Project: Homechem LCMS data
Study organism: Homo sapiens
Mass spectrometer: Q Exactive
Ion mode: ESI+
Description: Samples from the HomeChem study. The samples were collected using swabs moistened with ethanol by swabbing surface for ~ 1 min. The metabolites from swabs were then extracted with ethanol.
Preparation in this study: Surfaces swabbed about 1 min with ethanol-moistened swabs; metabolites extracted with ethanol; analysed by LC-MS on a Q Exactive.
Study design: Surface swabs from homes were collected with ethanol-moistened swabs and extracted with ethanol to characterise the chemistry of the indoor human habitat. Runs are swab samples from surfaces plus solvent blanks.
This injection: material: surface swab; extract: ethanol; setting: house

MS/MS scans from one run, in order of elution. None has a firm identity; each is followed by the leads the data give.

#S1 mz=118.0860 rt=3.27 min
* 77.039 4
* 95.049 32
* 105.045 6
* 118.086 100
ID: Best ion formula, uncertain: C5H12NO2+.

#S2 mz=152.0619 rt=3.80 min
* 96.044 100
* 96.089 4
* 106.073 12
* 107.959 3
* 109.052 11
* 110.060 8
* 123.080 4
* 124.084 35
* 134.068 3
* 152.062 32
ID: Unassigned.

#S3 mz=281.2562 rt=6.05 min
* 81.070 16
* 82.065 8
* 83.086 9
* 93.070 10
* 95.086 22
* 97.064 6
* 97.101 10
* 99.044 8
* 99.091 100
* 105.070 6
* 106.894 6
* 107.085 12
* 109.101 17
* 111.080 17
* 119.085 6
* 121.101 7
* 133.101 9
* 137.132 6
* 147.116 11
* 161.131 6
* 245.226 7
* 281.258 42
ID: Small ions: 81.070 C6H9+.

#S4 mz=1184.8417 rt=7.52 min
* 83.086 4 (C6H11+)
* 85.101 15 (C6H13+)
* 87.044 22 (C4H7O2+)
* 89.060 100 (C4H9O2+)
* 111.117 5 (C8H15+)
* 113.059 4
* 117.091 9 (C6H13O2+)
* 131.070 5 (C6H11O3+)
* 133.086 36 (C6H13O3+)
* 177.112 9 (C8H17O4+)
* 188.877 4
* 292.983 4
* 1089.393 4
ID: Likely formula C58H118O22 ([M+NH4]+, ion C58H122NO22+).
Candidates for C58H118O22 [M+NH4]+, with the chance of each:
  CCCCCCCCCCCCCCCCOCCOCCOCCOCCOCCOCCOCCOCCOCCOCCOCCOCCOCCOCCOCCOCCOCCOCCOCCOCCOCCO: 21%
  not listed: 79%

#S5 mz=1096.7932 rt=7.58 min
* 83.086 5 (C6H11+)
* 85.101 16 (C6H13+)
* 87.044 29 (C4H7O2+)
* 89.060 100 (C4H9O2+)
* 97.101 4 (C7H13+)
* 111.117 4
* 117.091 9 (C6H13O2+)
* 131.070 5 (C6H11O3+)
* 133.086 41 (C6H13O3+)
* 133.169 3
* 177.112 11 (C8H17O4+)
* 281.921 4 (CNO16+)
* 473.377 4
* 512.373 4
* 832.141 4
* 959.053 4
ID: [M+NH4]+ of C54H110O20; a weak lead is CCCCCCCCCCCCCCCCOCCOCCOCCOCCOCCOCCOCCOCCOCCOCCOCCOCCOCCOCCOCCOCCOCCOCCOCCO or something close to it.
Candidates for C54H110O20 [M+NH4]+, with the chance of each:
  CCCCCCCCCCCCCCCCOCCOCCOCCOCCOCCOCCOCCOCCOCCOCCOCCOCCOCCOCCOCCOCCOCCOCCOCCO: 36%
  not listed: 64%
